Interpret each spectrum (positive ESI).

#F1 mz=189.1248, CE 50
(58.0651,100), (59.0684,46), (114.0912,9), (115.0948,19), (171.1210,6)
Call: Small ions: 114.0912 C6H12NO+, 58.0651 C3H8N+. The spectrum may be mixed. Retention time: 372 s.

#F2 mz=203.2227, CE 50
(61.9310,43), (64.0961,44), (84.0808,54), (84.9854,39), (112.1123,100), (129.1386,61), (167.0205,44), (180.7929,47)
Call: Composition C10H27N4+; not identified further. Some main peaks are unassigned, so the spectrum may be mixed. Retention time: 371 s.

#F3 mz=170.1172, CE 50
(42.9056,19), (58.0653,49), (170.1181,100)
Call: Likely formula C9H15NO2 ([M+H]+, ion C9H16NO2+). This scan alone may not settle the call. Retention time: 372 s.
Peak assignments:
58.0653 = C3H8N+
170.1181 = C9H16NO2+ precursor
Chance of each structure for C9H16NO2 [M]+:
COC(=O)C1=CCC[N+](C)(C)C1 (0.14)
not listed (0.86)

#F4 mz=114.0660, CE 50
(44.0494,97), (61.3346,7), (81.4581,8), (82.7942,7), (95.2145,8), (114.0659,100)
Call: [M+H]+ of C4H7N3O, probably Creatinine, CN1CC(=O)NC1=N. This scan alone may not settle the call. Retention time: 372 s.
Peak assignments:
44.0494 = C2H6N+ (C2H2N2O lost)
114.0659 = C4H8N3O+ precursor
Chance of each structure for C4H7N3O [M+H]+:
Creatinine, CN1CC(=O)NC1=N (0.80)
not listed (0.20)

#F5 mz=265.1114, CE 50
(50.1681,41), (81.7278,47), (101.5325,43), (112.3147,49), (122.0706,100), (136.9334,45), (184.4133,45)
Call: Composition C12H17N4OS+; not identified further. This scan alone may not settle the call. Some main peaks are unassigned, so the spectrum may be mixed. Retention time: 374 s.

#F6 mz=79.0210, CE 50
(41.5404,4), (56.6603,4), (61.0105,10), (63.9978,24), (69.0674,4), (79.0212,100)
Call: Likely Dimethyl sulfoxide, C[S+](C)[O-] or a close isomer (C2H6OS, [M+H]+). Retention time: 373 s.
Peak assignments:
61.0105 = C2H5S+ (H2O lost)
79.0212 = C2H7OS+ precursor
Chance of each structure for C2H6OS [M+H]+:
Dimethyl sulfoxide, C[S+](C)[O-] (0.38)
2-Mercaptoethanol, OCCS (0.11)
1-sulfanylethanol, CC(O)S (0.04)
not listed (0.47)

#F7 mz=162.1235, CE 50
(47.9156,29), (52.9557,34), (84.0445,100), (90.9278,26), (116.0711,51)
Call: Tentative composition C6H16N3O2+. Retention time: 373 s.
Peak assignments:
84.0445 = C4H6NO+ (C2H10N2O lost)
116.0711 = C5H10NO2+ (CH6N2 lost)

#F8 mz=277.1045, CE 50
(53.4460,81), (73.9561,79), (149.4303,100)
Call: Composition C10H22KO6+; not identified further. Another ion of the same compound would help confirm this. Some main peaks are unassigned, so the spectrum may be mixed. Retention time: 371 s.

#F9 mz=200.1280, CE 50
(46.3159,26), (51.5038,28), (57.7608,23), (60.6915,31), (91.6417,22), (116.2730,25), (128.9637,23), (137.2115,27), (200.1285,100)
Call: Composition C10H18NO3+; not identified further. This scan alone may not settle the call. Some main peaks are unassigned, so the spectrum may be mixed. Retention time: 374 s.

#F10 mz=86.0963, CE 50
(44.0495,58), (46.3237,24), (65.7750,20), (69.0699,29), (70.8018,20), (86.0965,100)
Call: Composition C5H12N+; not identified further. Possibly formed in the source. Retention time: 371 s.
Peak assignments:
44.0495 = C2H6N+ (C3H6 lost)
69.0699 = C5H9+ (NH3 lost)
86.0965 = C5H12N+ precursor

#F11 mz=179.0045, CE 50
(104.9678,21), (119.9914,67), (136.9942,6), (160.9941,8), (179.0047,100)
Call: Likely inorganic or metal-containing ion. This scan alone may not settle the call. Retention time: 373 s.

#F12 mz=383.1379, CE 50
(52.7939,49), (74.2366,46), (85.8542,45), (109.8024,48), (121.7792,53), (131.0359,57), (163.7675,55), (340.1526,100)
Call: Composition C16H23N4O5S+; not identified further. This scan alone may not settle the call. Some main peaks are unassigned, so the spectrum may be mixed. Retention time: 374 s.

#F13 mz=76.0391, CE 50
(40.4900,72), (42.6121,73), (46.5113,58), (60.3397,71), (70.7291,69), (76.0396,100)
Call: Composition C2H6NO2+; not identified further. This scan alone may not settle the call. Some main peaks are unassigned, so the spectrum may be mixed. Retention time: 372 s.

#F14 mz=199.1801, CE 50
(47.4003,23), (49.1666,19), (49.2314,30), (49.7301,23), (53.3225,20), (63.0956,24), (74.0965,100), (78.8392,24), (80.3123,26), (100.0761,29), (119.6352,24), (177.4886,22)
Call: Likely formula C11H22N2O ([M+H]+, ion C11H23N2O+). Some main peaks are unassigned, so the spectrum may be mixed. Retention time: 372 s.

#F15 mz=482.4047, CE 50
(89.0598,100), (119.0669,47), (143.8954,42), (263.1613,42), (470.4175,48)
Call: Tentative composition C25H56NO7+. This scan alone may not settle the call. Some main peaks are unassigned, so the spectrum may be mixed. Retention time: 371 s.

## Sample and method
Species: Homo sapiens (uninfected)
Mass spectrometer: Thermo Orbitrap Exploris 240
Treatment: vehicle (DMSO)
Time: 8 h
Material: red blood cells
Health: uninfected
Run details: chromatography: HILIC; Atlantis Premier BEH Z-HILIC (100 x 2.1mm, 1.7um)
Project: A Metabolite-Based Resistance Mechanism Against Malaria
